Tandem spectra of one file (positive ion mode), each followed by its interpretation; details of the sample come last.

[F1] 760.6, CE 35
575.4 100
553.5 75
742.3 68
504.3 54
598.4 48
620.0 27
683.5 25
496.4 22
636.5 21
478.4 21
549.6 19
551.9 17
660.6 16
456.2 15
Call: A weak lead: PE 37:1, C42H82NO8P, [M+H]+. This scan alone may not settle the call. (p = 0.69). Retention time: 2013 s.

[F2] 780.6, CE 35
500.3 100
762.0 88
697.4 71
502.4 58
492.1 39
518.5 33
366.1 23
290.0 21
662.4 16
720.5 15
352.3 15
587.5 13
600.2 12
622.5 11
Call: Tentative composition C42H80NNaO8P+. This ion alone may not settle the call. Retention time: 2103 s.

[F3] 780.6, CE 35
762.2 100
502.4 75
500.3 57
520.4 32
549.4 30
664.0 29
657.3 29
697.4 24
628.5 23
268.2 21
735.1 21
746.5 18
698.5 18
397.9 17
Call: Tentative composition C42H80NNaO8P+. This ion alone may not settle the call. Retention time: 2017 s.

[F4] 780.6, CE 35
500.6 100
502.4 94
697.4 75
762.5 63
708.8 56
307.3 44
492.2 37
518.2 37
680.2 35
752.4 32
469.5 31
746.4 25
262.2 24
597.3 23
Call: Tentative composition C42H80NNaO8P+. This ion alone may not settle the call. Retention time: 2013 s.

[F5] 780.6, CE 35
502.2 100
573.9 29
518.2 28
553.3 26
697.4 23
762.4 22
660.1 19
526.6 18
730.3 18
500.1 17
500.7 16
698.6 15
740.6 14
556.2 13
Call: Tentative composition C42H80NNaO8P+. This ion alone may not settle the call. Retention time: 2019 s.

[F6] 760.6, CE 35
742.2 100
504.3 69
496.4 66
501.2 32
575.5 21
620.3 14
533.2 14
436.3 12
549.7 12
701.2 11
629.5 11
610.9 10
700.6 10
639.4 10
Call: Tentative composition C42H83NO8P+. Retention time: 2089 s.

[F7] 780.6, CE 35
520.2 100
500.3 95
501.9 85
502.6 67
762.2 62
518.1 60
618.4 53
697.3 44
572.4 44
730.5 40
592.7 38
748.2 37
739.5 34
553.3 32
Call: Tentative composition C42H80NNaO8P+. This ion alone may not settle the call. Retention time: 2101 s.

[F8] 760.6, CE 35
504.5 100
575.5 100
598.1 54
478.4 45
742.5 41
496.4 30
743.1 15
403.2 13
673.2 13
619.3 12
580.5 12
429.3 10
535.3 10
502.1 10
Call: A weak lead: PC 34:1, C42H82NO8P, [M+H]+. This scan alone may not settle the call. (p = 0.69). Retention time: 2101 s.

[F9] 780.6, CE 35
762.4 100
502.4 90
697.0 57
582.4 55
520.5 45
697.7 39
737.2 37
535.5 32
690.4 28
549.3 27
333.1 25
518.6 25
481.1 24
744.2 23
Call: Tentative composition C42H80NNaO8P+. This ion alone may not settle the call. Retention time: 2015 s.

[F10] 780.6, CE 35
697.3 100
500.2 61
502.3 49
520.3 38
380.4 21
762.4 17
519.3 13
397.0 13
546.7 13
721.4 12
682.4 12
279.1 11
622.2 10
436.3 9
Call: Tentative composition C44H79NO8P+. Retention time: 2053 s.

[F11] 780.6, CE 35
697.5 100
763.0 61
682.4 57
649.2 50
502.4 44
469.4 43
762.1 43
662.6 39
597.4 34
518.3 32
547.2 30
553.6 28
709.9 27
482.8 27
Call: Tentative composition C42H80NNaO8P+. This ion alone may not settle the call. Retention time: 2011 s.

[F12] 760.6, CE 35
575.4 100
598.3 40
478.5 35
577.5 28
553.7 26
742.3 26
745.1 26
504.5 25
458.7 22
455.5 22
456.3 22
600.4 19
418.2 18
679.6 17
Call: Tentative composition C42H83NO8P+. Retention time: 2097 s.

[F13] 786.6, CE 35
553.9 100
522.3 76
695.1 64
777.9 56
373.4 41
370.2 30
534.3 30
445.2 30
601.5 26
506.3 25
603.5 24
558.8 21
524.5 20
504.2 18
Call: Tentative composition C44H85NO8P+. Retention time: 2080 s.

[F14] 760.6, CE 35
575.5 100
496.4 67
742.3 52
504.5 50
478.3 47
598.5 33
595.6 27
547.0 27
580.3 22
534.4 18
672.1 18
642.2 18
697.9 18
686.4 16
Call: Tentative composition C42H83NO8P+. This scan alone may not settle the call. Retention time: 2099 s.

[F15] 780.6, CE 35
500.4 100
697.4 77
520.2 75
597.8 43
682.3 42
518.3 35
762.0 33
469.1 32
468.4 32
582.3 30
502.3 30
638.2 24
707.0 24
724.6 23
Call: Tentative composition C42H80NNaO8P+. This ion alone may not settle the call. Retention time: 2021 s.

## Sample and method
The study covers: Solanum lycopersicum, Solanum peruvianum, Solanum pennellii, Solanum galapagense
Mass spectrometer: LTQ-FT (Thermo Fisher Scientific)
Sample: tissue: fruit; organism: Solanum lycopersicum; cultivar: Micro-Tom
Data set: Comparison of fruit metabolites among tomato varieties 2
